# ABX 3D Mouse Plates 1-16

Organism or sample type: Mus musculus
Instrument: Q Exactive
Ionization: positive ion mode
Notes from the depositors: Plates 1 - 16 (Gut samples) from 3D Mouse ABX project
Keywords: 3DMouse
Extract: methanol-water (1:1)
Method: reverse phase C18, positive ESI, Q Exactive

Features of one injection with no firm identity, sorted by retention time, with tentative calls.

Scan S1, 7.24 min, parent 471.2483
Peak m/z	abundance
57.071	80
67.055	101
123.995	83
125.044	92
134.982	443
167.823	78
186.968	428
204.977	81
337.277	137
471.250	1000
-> The ion is C22H41NaO7P+. This scan alone may not settle the call.

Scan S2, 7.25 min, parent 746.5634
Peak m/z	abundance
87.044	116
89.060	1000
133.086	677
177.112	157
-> C37H80NO13+; most likely C37H76O13 as [M+NH4]+. No structure assigned. (p = 0.89).
Ranked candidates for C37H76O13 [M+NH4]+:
CCCCCCCCCCCCCOCCOCCOCCOCCOCCOCCOCCOCCOCCOCCOCCOCCO 0.46
CC(C)CCCCCCCCCCOCCOCCOCCOCCOCCOCCOCCOCCOCCOCCOCCOCCO 0.04
none of these 0.50

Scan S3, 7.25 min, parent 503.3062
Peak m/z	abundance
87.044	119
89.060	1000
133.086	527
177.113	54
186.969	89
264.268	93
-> [M+H]+ of C22H46O12; best candidate, uncertain: undecaethylene glycol, OCCOCCOCCOCCOCCOCCOCCOCCOCCOCCOCCO. Class: Organooxygen compounds. (p = 0.70).
Ranked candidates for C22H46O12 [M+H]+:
undecaethylene glycol, OCCOCCOCCOCCOCCOCCOCCOCCOCCOCCOCCO 0.70
none of these 0.30

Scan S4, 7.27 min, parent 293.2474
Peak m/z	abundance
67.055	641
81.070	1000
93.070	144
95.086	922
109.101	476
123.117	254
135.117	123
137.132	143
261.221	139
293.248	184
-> A weak lead: FA 18:3 methyl ester, C19H32O2, [M+H]+. (p = 0.59)

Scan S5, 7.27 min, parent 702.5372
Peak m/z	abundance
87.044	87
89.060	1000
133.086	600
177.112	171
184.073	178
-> C35H76NO12+; most likely C35H72O12 as [M+NH4]+. No structure assigned. (p = 0.85).
Ranked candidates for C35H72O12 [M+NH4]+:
CCCCCCCCCCCCCOCCOCCOCCOCCOCCOCCOCCOCCOCCOCCOCCO 0.46
CC(C)CCCCCCCCCCOCCOCCOCCOCCOCCOCCOCCOCCOCCOCCOCCO 0.04
none of these 0.50

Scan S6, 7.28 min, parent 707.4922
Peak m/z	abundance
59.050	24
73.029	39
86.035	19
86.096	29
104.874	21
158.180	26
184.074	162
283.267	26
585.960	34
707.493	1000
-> Low-mass fragments fit 86.096 C5H12N+, 73.029 C3H5O2+, 59.050 C3H7O+.

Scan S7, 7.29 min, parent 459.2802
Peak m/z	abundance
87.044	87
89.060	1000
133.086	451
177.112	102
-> Fragments: 177.112 C8H17O4+, 133.086 C6H13O3+, 89.060 C4H9O2+, 87.044 C4H7O2+. [M+H]+ of C20H42O11; best candidate, uncertain: decaethylene glycol, OCCOCCOCCOCCOCCOCCOCCOCCOCCOCCO. (p = 0.56).
Ranked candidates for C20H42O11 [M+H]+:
decaethylene glycol, OCCOCCOCCOCCOCCOCCOCCOCCOCCOCCO 0.56
none of these 0.44

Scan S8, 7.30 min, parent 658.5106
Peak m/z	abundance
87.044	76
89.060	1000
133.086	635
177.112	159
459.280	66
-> C33H72NO11+; most likely C33H68O11 as [M+NH4]+. No structure assigned. Class: Organooxygen compounds. (p = 0.78).
Ranked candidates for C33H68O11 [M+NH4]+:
C13-Alcohol-10-ethoxylate, CCCCCCCCCCCCCOCCOCCOCCOCCOCCOCCOCCOCCOCCOCCO 0.23
CCCCCCCCCCCC(C)OCCOCCOCCOCCOCCOCCOCCOCCOCCOCCO 0.20
CC(C)CCCCCCCCCCOCCOCCOCCOCCOCCOCCOCCOCCOCCOCCO 0.05
none of these 0.52
